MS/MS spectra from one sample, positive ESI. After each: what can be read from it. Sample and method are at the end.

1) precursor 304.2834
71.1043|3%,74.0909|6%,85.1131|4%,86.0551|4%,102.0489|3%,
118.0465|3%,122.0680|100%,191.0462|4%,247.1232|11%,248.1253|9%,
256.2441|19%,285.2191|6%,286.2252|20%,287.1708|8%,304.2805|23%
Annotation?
Ion formula probably C17H38NO3+. This scan alone may not settle the call. Some main peaks are unassigned, so the spectrum may be mixed. Retention time: 12.7 min.

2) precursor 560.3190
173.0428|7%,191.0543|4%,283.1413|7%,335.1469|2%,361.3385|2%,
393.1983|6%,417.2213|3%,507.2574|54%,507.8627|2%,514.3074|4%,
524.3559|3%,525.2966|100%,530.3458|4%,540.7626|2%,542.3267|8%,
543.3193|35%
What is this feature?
Ion formula probably C31H46NO8+. This scan alone may not settle the call. Some main peaks are unassigned, so the spectrum may be mixed. Retention time: 12.6 min.

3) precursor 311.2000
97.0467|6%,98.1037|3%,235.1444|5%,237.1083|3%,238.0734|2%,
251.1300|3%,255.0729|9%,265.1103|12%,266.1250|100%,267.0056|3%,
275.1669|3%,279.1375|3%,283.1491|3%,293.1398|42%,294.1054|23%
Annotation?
Ion formula probably C21H27O2+. This scan alone may not settle the call. Some main peaks are unassigned, so the spectrum may be mixed. Retention time: 12.7 min.

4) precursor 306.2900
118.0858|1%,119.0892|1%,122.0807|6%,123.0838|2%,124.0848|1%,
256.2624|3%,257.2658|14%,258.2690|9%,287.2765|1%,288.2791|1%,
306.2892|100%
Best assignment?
Not annotated. Retention time: 13.2 min.

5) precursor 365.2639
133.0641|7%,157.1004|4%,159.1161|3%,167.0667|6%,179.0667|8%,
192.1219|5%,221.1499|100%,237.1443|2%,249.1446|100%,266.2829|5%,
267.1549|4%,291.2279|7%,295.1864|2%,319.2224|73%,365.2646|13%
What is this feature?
Candidate ion formulas, none certain: C20H36F3O2+ 0.19; C20H38NaO4+ 0.10. Neutral losses: C2H6O to 319.2224. Retention time: 13.0 min.

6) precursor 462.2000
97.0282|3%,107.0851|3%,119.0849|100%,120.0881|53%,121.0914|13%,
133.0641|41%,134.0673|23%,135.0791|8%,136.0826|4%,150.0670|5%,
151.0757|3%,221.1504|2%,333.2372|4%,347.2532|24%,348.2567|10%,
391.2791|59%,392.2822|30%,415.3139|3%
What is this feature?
Ion formula probably C26H28N3O5+. This scan alone may not settle the call. Confidence 0.78. Retention time: 12.9 min.
Peak assignments: 119.0849 C9H11+; 133.0641 C9H9O+; 135.0791 C9H11O+

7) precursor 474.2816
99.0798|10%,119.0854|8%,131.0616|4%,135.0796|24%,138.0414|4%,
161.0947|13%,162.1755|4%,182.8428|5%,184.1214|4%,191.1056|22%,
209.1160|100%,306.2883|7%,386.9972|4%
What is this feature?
Ion C27H40NO6+, likely [M+NH4]+ of C27H36O6; structure open. Class: Benzene and substituted derivatives. Confidence 0.85. Retention time: 13.3 min.
Peak assignments: 99.0798 C6H11O+; 119.0854 C9H11+; 135.0796 C9H11O+; 161.0947 C11H13O+; 191.1056 C12H15O2+; 209.1160 C12H17O3+

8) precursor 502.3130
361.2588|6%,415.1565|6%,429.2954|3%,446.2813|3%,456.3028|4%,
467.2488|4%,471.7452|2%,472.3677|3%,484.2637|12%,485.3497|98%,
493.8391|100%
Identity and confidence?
Ion formula probably C29H44NO6+. This scan alone may not settle the call. Some main peaks are unassigned, so the spectrum may be mixed. Retention time: 12.2 min.

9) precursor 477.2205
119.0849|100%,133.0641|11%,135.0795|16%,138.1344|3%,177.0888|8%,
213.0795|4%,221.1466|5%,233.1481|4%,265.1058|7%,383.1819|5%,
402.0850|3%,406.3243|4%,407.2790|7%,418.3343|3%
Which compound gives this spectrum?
Low-mass fragments fit 135.0795 C9H11O+, 119.0849 C9H11+. Retention time: 12.5 min.

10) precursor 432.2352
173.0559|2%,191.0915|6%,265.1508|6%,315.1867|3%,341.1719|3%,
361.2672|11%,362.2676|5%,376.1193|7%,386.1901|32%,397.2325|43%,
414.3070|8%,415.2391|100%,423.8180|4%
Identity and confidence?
Composition C24H34NO6+; not identified further. This scan alone may not settle the call. Retention time: 12.6 min.

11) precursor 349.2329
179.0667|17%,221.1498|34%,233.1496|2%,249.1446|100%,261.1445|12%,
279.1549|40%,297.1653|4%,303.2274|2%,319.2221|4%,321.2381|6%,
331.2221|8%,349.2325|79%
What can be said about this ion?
Candidate ion formulas, none certain: C19H34NaO4+ 0.39. Retention time: 12.4 min.

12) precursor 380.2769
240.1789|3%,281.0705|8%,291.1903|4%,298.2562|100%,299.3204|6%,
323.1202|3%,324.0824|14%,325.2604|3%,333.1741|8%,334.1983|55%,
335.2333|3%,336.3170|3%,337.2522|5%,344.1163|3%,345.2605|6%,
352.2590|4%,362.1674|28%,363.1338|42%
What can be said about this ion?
Ion formula probably C22H38NO4+. This scan alone may not settle the call. Some main peaks are unassigned, so the spectrum may be mixed. Retention time: 13.2 min.

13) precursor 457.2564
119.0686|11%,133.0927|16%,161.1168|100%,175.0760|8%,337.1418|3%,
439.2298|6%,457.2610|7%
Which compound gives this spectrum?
Ion formula probably C27H37O6+. This scan alone may not settle the call. Confidence 0.68. Retention time: 13.0 min.
Peak assignments: 161.1168 C8H17O3+; 457.2610 precursor

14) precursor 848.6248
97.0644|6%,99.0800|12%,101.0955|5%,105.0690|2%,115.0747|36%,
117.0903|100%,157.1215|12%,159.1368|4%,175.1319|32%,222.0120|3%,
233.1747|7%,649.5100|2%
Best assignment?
Likely CC(O)COC(C)COC(C)COC(C)COC(C)COC(C)COC(C)COC(C)COC(C)COC(C)COC(C)COC(C)COC(C)COC(C)CO (C42H86O15, [M+NH4]+). Class: Organooxygen compounds. Confidence 0.78. Retention time: 12.6 min.
Chance of each structure for C42H86O15 [M+NH4]+: CC(O)COC(C)COC(C)COC(C)COC(C)COC(C)COC(C)COC(C)COC(C)COC(C)COC(C)COC(C)COC(C)COC(C)CO (78%); not listed (22%)
Peak assignments: 97.0644 C6H9O+; 99.0800 C6H11O+; 101.0955 C6H13O+; 115.0747 C6H11O2+; 117.0903 C6H13O2+; 157.1215 C9H17O2+; 175.1319 C9H19O3+

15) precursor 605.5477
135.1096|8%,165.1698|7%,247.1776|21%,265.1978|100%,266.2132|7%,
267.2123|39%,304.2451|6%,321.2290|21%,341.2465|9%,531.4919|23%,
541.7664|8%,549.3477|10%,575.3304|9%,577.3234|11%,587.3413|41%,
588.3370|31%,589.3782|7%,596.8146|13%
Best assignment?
Composition C39H73O4+; not identified further. This scan alone may not settle the call. Retention time: 13.1 min.

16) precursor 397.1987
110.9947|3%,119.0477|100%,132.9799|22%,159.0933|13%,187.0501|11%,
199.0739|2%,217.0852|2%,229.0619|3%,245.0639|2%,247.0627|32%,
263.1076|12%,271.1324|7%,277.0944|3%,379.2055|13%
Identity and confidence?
Ion formula probably C24H29O5+. Retention time: 12.5 min.

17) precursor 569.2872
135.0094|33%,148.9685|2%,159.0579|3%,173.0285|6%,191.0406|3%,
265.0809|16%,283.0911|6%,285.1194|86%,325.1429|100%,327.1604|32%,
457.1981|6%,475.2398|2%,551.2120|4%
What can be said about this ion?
Ion formula probably C36H41O6+. This scan alone may not settle the call. Some main peaks are unassigned, so the spectrum may be mixed. Retention time: 12.7 min.

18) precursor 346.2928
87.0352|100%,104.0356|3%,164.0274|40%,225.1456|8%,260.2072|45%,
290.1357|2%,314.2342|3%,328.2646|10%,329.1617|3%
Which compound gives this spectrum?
Composition C19H40NO4+; not identified further. This scan alone may not settle the call. Some main peaks are unassigned, so the spectrum may be mixed. Retention time: 13.3 min.

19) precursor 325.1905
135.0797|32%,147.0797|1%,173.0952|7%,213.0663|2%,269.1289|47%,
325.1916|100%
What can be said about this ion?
Candidate ion formulas, none certain: C18H30O3P+ 0.20; C19H30ClO2+ 0.13. Neutral losses: C4H8 to 269.1289. Low-mass fragments fit 135.0797 C9H11O+. Retention time: 12.9 min.

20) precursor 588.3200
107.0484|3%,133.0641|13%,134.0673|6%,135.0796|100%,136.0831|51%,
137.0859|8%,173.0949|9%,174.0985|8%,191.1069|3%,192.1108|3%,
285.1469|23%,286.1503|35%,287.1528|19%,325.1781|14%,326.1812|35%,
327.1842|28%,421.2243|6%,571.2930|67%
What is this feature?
Neutral losses: NH3 to 571.2930. Low-mass fragments fit 135.0796 C9H11O+. Retention time: 12.8 min.

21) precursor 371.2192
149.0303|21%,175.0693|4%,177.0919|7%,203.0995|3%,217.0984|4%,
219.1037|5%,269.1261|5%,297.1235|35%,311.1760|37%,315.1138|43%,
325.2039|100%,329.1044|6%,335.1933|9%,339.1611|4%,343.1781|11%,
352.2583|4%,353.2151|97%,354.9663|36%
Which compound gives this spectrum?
Ion formula probably C23H31O4+. This scan alone may not settle the call. Some main peaks are unassigned, so the spectrum may be mixed. Retention time: 12.7 min.

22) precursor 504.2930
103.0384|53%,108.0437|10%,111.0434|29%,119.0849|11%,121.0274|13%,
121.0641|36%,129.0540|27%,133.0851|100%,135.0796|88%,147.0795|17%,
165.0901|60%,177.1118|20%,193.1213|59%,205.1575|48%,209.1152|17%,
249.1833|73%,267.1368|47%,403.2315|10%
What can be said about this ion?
Ion formula probably C28H42NO7+. Confidence 0.53. Retention time: 12.1 min.
Peak assignments: 103.0384 C4H7O3+; 111.0434 C6H7O2+; 119.0849 C9H11+; 121.0274 C7H5O2+; 121.0641 C8H9O+; 129.0540 C6H9O3+; 135.0796 C9H11O+; 147.0795 C10H11O+; 165.0901 C10H13O2+; 193.1213 C12H17O2+; 205.1575 C14H21O+; 209.1152 C12H17O3+; 249.1833 C16H25O2+; 267.1368 C18H19O2+

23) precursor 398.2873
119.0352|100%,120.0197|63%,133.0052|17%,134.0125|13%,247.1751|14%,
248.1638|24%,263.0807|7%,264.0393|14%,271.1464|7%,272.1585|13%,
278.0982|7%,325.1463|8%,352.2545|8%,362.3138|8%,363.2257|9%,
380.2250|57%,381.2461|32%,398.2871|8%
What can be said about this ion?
Ion formula probably C22H40NO5+. This scan alone may not settle the call. Retention time: 12.2 min.

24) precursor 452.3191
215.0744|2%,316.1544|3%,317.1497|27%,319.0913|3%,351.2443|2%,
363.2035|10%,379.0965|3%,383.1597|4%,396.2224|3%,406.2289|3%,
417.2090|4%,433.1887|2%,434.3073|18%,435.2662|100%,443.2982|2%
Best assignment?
Composition C22H46NO8+; not identified further. This scan alone may not settle the call. Some main peaks are unassigned, so the spectrum may be mixed. Retention time: 12.4 min.

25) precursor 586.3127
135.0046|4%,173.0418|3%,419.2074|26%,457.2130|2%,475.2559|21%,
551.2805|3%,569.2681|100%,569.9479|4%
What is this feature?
Composition C36H44NO6+; not identified further. This scan alone may not settle the call. Some main peaks are unassigned, so the spectrum may be mixed. Retention time: 12.6 min.

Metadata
Organism or sample type: Homo sapiens
Mass spectrometer: LTQ Orbitrap Velos
Preparation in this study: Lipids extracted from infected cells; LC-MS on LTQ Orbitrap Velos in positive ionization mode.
Time: 36 h post-infection
Method: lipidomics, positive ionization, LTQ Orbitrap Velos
Dose: MOI 5
Treatment: mock infection
Strain: 2B4
Material: cells
Title: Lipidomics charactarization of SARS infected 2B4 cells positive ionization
